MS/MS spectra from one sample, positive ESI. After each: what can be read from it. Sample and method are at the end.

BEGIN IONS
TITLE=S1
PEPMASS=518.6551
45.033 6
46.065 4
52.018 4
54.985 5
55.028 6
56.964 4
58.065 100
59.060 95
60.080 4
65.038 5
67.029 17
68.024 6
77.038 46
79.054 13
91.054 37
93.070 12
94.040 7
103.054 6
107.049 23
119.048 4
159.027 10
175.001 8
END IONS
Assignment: Fragments with one fitting formula: 107.049 C7H7O+, 103.054 C8H7+, 94.040 C4H4N3+, 93.070 C7H9+, 91.054 C7H7+, 77.038 C6H5+, 68.024 C2H2N3+, 67.029 C3H3N2+, 65.038 C5H5+, 59.060 C2H7N2+, 58.065 C3H8N+. Possible markers: 91.054 (benzyl or tropylium). Retention time: 3.9 min.

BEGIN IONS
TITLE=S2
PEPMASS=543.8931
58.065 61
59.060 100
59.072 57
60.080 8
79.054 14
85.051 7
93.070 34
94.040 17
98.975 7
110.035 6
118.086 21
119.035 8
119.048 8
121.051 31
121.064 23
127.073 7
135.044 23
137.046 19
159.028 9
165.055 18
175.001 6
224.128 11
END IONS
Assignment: Fragments with one fitting formula: 137.046 C5H5N4O+, 121.051 C5H5N4+, 119.035 C5H3N4+, 118.086 C5H12NO2+, 110.035 C4H4N3O+, 94.040 C4H4N3+, 93.070 C7H9+, 59.060 C2H7N2+, 58.065 C3H8N+. Retention time: 3.9 min.

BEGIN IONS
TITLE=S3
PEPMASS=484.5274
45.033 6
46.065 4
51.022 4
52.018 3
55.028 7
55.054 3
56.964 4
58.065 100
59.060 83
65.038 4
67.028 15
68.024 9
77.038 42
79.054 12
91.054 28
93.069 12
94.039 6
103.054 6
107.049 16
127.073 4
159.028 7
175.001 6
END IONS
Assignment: Fragments with one fitting formula: 107.049 C7H7O+, 103.054 C8H7+, 91.054 C7H7+, 79.054 C6H7+, 77.038 C6H5+, 68.024 C2H2N3+, 59.060 C2H7N2+, 58.065 C3H8N+. Possible markers: 91.054 (benzyl or tropylium). Retention time: 3.8 min.

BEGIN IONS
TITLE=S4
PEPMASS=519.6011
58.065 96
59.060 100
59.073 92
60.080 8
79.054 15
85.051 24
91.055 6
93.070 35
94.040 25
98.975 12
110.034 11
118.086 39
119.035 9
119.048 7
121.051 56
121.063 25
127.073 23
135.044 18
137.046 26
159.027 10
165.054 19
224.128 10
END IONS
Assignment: Fragments with one fitting formula: 137.046 C5H5N4O+, 121.051 C5H5N4+, 119.035 C5H3N4+, 118.086 C5H12NO2+, 94.040 C4H4N3+, 93.070 C7H9+, 91.055 C7H7+, 79.054 C6H7+, 59.060 C2H7N2+, 58.065 C3H8N+. Retention time: 3.8 min.

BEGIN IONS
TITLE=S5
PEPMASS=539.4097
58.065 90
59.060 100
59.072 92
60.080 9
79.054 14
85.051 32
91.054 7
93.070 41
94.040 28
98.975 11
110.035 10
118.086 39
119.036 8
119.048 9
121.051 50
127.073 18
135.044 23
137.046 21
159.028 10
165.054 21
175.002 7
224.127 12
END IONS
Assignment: Fragments with one fitting formula: 137.046 C5H5N4O+, 121.051 C5H5N4+, 118.086 C5H12NO2+, 110.035 C4H4N3O+, 93.070 C7H9+, 91.054 C7H7+, 79.054 C6H7+, 59.060 C2H7N2+, 58.065 C3H8N+. Retention time: 3.8 min.

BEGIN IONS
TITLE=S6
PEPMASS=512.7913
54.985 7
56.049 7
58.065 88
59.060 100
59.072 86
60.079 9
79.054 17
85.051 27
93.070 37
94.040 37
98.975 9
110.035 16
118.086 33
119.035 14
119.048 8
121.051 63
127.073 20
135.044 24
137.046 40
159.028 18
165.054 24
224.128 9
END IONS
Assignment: Fragments with one fitting formula: 137.046 C5H5N4O+, 121.051 C5H5N4+, 119.035 C5H3N4+, 118.086 C5H12NO2+, 110.035 C4H4N3O+, 94.040 C4H4N3+, 93.070 C7H9+, 79.054 C6H7+, 59.060 C2H7N2+, 58.065 C3H8N+. Retention time: 3.7 min.

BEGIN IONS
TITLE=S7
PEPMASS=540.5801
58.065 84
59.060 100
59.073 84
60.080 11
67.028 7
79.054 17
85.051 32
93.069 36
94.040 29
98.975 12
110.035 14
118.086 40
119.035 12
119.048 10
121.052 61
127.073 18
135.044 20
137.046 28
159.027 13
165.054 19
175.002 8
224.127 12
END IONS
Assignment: Fragments with one fitting formula: 137.046 C5H5N4O+, 119.035 C5H3N4+, 118.086 C5H12NO2+, 110.035 C4H4N3O+, 94.040 C4H4N3+, 79.054 C6H7+, 59.060 C2H7N2+, 58.065 C3H8N+. Retention time: 3.7 min.

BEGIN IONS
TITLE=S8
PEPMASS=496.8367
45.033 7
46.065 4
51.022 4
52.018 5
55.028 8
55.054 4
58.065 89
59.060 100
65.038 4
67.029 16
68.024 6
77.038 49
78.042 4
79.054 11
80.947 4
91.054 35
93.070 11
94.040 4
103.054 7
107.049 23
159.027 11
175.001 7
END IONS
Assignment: Fragments with one fitting formula: 107.049 C7H7O+, 103.054 C8H7+, 93.070 C7H9+, 91.054 C7H7+, 79.054 C6H7+, 77.038 C6H5+, 59.060 C2H7N2+, 58.065 C3H8N+, 52.018 C3H2N+. Possible markers: 91.054 (benzyl or tropylium). Retention time: 3.9 min.

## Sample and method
Species named by the depositors: Water
Method: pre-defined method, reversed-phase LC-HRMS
Material: river water passive sampler extract
Tags: Network
Accession: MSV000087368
